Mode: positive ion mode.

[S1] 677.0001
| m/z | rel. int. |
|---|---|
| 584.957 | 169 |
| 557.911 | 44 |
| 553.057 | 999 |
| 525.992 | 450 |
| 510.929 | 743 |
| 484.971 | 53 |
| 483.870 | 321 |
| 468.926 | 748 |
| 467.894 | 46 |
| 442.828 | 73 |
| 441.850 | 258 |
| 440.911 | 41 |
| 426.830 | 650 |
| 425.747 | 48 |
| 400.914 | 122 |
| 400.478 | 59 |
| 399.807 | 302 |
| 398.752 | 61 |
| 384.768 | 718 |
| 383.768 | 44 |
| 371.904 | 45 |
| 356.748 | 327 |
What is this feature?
Likely inorganic or metal-containing ion. Observed at 54.9 min.

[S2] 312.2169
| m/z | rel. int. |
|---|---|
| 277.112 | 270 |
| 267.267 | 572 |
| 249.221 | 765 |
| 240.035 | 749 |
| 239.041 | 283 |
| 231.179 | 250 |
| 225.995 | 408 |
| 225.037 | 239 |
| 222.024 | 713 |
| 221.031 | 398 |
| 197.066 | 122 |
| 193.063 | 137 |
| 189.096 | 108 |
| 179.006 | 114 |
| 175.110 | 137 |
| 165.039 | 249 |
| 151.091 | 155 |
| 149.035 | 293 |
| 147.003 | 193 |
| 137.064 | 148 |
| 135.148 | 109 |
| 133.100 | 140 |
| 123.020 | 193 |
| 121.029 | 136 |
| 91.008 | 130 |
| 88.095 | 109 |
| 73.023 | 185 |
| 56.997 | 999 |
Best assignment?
Ion formula C17H30NO4+; adduct and structure open. Much of the strong signal is not assigned to this ion. Observed at 54.9 min.

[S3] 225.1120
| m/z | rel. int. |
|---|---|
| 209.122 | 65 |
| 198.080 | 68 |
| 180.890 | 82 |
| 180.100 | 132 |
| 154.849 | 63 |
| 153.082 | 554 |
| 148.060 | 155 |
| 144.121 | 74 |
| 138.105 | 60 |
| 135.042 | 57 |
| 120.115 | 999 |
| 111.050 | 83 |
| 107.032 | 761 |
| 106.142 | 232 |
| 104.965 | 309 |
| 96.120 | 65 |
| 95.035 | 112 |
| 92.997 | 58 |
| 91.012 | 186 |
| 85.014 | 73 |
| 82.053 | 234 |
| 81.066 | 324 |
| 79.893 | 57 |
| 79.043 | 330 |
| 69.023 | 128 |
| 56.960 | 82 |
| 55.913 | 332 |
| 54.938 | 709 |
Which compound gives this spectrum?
Ion formula C12H17O4+; adduct and structure open. This scan alone may not settle the call. Much of the strong signal is not assigned to this ion. Observed at 54.9 min.

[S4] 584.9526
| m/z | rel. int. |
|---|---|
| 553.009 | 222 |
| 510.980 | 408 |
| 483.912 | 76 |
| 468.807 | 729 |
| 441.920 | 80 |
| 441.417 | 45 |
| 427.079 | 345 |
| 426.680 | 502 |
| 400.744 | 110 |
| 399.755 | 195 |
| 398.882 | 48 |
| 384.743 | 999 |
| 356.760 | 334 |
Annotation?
Likely inorganic or metal-containing ion. Observed at 54.9 min.

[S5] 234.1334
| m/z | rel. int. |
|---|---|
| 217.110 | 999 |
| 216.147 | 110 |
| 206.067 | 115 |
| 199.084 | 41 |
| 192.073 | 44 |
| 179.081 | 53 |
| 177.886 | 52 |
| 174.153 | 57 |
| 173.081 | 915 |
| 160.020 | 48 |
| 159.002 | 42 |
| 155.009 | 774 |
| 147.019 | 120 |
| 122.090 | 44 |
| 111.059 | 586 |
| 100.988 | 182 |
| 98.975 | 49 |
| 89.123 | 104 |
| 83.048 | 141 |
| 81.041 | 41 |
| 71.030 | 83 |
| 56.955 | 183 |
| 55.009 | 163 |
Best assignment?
Best ion formula, uncertain: C10H20NO5+. Observed at 54.9 min.

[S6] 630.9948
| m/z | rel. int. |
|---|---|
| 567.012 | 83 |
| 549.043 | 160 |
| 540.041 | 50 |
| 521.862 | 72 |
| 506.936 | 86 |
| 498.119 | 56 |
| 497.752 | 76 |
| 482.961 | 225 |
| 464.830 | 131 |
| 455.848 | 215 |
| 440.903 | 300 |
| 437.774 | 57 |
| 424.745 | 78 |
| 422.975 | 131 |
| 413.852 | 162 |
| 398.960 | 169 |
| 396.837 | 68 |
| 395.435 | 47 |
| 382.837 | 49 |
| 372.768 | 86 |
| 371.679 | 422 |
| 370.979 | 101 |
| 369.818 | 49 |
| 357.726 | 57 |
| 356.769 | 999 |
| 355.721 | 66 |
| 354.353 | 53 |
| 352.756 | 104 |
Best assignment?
Likely inorganic or metal-containing ion. Observed at 54.9 min.

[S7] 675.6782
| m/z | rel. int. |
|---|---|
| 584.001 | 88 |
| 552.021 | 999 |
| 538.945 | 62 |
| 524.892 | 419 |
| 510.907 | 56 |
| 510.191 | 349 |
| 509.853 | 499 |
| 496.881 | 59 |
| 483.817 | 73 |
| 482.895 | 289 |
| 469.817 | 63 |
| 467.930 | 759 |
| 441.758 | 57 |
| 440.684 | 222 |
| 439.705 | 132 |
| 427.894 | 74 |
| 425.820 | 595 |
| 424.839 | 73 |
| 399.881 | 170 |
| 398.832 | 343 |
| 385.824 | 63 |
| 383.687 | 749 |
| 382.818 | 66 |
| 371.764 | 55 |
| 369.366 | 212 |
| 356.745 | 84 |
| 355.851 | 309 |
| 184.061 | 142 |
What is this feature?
Likely inorganic or metal-containing ion. Observed at 54.9 min.

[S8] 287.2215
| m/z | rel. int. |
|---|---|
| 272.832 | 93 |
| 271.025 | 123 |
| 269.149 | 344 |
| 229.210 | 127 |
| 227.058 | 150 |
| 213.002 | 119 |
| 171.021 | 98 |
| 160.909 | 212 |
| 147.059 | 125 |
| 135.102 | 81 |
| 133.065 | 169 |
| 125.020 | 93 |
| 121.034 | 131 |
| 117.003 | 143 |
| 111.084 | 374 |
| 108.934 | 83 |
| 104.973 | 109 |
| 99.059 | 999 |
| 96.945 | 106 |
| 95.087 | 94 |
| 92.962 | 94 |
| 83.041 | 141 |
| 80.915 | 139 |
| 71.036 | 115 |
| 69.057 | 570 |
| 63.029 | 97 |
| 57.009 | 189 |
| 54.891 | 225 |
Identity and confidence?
Best ion formula, uncertain: C16H31O4+. This scan alone may not settle the call. Much of the strong signal is not assigned to this ion. Observed at 54.9 min.

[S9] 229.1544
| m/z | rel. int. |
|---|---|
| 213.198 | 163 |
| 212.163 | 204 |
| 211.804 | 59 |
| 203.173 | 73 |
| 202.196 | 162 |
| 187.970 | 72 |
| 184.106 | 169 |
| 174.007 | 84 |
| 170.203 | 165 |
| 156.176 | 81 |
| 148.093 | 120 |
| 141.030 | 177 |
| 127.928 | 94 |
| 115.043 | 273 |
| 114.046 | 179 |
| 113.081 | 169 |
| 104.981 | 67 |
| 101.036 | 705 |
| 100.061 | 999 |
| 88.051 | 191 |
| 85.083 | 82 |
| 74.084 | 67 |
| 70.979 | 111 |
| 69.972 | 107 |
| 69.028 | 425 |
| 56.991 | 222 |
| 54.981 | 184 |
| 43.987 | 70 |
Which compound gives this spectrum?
Best ion formula, uncertain: C11H21N2O3+. This scan alone may not settle the call. Much of the strong signal is not assigned to this ion. Observed at 54.9 min.

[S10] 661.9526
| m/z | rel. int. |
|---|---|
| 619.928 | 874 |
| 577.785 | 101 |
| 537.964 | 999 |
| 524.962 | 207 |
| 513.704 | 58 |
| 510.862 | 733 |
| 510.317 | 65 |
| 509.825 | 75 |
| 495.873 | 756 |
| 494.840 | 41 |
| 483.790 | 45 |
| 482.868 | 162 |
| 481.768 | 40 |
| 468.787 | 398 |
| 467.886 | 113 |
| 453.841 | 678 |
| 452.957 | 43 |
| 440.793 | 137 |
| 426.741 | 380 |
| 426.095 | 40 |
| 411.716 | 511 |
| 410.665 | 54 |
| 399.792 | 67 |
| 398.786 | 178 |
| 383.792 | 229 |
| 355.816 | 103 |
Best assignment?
Likely inorganic or metal-containing ion. Observed at 54.9 min.

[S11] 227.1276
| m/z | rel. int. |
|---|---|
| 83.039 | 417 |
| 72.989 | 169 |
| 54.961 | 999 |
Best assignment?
Ion formula C12H19O4+; adduct and structure open. This scan alone may not settle the call. Much of the strong signal is not assigned to this ion. Observed at 54.9 min.

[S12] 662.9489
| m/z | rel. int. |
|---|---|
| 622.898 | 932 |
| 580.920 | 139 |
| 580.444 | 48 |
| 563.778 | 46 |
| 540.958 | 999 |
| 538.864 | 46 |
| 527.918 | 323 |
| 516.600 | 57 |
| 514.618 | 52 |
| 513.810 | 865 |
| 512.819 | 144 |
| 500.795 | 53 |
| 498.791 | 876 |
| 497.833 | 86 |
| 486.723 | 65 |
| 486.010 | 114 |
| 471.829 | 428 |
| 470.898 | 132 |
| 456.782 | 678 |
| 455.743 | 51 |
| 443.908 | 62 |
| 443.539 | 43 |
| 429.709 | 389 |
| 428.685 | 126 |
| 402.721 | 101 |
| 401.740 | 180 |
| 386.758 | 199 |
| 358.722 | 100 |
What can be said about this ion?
Likely inorganic or metal-containing ion. Observed at 54.9 min.

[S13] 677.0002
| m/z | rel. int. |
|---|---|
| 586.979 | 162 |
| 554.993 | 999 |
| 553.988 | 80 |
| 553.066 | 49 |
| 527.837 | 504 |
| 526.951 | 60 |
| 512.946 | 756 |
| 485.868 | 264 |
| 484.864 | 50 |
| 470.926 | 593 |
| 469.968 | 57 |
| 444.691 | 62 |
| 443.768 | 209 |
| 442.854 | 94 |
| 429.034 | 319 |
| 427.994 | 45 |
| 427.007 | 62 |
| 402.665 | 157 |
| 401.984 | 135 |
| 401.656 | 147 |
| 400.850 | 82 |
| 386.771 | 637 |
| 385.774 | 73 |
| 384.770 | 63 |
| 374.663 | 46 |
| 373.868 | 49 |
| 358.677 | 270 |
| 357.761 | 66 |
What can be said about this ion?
Likely inorganic or metal-containing ion. Observed at 54.9 min.

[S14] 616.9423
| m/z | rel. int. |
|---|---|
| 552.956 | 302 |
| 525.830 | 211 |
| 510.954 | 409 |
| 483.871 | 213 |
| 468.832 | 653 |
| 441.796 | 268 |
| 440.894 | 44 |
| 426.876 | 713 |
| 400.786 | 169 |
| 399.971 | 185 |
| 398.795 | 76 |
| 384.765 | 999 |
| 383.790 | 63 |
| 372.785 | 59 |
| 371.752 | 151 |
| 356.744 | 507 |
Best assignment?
Likely inorganic or metal-containing ion. Observed at 54.9 min.

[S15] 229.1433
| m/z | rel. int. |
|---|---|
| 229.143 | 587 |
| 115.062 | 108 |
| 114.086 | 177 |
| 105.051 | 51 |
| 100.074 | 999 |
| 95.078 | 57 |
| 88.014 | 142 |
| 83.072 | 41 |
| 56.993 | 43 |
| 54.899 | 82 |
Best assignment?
Best ion formula, uncertain: C12H21O4+. This ion alone may not settle the call. Observed at 54.9 min.

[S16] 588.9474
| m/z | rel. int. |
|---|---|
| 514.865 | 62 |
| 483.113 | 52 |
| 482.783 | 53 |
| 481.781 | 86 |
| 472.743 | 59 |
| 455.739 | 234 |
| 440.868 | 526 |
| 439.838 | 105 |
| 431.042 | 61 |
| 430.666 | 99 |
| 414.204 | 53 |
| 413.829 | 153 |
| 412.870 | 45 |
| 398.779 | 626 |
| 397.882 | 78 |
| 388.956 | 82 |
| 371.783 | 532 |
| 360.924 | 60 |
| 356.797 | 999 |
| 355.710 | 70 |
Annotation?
Likely inorganic or metal-containing ion. Observed at 54.9 min.

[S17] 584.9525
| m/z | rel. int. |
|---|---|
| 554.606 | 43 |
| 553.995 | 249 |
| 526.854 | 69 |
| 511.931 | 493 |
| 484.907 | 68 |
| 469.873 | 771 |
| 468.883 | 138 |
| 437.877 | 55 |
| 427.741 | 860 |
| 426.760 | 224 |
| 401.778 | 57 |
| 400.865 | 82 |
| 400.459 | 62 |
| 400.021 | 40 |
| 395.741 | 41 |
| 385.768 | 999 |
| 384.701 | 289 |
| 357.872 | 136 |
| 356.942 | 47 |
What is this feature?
Likely inorganic or metal-containing ion. Observed at 54.9 min.

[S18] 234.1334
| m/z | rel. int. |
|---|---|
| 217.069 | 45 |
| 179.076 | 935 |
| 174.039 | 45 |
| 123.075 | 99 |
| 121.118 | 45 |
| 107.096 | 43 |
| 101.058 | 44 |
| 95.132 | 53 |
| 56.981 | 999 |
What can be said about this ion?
Best ion formula, uncertain: C10H20NO5+. This scan alone may not settle the call. Much of the strong signal is not assigned to this ion. Observed at 54.9 min.

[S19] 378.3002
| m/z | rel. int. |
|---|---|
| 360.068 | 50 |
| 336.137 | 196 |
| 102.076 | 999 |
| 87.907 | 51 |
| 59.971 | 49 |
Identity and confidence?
Best ion formula, uncertain: C23H40NO3+. Much of the strong signal is not assigned to this ion. Observed at 54.9 min.

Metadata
Organism: Homo sapiens
MS platform: Orbitrap Eclipse
Material: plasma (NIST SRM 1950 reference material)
Method: MS/MS in quadrupole linear ion trap
Dataset: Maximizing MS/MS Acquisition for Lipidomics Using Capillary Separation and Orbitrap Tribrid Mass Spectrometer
